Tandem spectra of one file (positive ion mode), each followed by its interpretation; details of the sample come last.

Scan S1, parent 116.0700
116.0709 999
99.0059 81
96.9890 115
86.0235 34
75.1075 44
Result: Tentative composition C5H10NO2+. It comes off at 0.5 min.

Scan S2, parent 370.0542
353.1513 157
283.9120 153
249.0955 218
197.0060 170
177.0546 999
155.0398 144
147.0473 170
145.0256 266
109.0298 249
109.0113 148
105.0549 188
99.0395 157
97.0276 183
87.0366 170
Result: Tentative composition C13H17KNO9+. This ion alone may not settle the call. It comes off at 1.5 min.
Assigned peaks: 97.0276 = C5H5O2+; 105.0549 = C4H9O3+; 109.0298 = C6H5O2+; 145.0256 = C4H10KO3+; 177.0546 = C10H9O3+; 249.0955 = C10H17O7+

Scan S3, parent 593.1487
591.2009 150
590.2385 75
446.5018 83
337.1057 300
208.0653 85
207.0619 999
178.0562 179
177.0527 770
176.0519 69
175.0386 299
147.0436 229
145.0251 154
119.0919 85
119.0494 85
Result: Tentative composition C27H29O15+. Some main peaks are unassigned, so the spectrum may be mixed. It comes off at 2.3 min.

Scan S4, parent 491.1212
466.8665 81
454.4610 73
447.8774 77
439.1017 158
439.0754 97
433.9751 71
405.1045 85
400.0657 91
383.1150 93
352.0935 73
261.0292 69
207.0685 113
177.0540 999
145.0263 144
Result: Tentative composition C23H23O12+. This scan alone may not settle the call. It comes off at 3.2 min.
Assigned peaks: 177.0540 = C10H9O3+; 383.1150 = C21H19O7+

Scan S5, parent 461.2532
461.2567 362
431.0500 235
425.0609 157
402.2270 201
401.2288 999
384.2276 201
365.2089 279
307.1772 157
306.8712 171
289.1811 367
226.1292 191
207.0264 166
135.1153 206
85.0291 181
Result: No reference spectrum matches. No confident formula. Mass differences fit C2H4O2 to 401.2288. Low-mass fragments fit 85.0291 C4H5O2+. It comes off at 3.3 min.

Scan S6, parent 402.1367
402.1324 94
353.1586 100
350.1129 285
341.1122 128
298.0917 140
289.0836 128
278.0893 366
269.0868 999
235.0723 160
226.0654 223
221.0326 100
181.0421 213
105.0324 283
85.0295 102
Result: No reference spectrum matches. No confident formula. Low-mass fragments fit 85.0295 C4H5O2+. It comes off at 3.6 min.

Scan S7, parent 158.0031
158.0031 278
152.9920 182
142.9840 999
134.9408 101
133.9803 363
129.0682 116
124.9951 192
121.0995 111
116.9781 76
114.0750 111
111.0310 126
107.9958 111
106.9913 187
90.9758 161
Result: Likely inorganic or metal-containing ion. It comes off at 6.2 min.

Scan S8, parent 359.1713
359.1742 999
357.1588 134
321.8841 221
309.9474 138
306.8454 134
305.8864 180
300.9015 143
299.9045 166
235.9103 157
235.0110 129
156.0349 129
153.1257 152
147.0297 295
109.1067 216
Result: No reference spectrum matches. No confident formula. It comes off at 6.8 min.

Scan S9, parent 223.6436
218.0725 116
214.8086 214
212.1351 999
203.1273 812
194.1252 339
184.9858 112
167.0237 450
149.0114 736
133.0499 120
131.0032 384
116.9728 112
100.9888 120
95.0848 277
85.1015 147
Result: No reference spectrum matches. No confident formula. It comes off at 9.4 min.

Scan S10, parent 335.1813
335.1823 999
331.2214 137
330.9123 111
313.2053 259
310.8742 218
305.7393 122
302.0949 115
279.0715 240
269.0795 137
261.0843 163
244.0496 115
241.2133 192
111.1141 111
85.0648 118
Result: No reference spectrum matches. No confident formula. It comes off at 10.1 min.

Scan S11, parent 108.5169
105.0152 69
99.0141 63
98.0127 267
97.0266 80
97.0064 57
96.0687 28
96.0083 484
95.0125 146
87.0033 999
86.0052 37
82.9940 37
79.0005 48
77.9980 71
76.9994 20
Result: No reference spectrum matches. No confident formula. It comes off at 14.7 min.

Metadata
Source: Citrus sinensis
MS platform: maXis 4G
Preparation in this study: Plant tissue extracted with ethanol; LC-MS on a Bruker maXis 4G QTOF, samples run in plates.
Health: Survivor
Strain: Hamlin
Hlb disease rating: 2
Material: Budwood
Genotype: rootstock: Swingle
Title: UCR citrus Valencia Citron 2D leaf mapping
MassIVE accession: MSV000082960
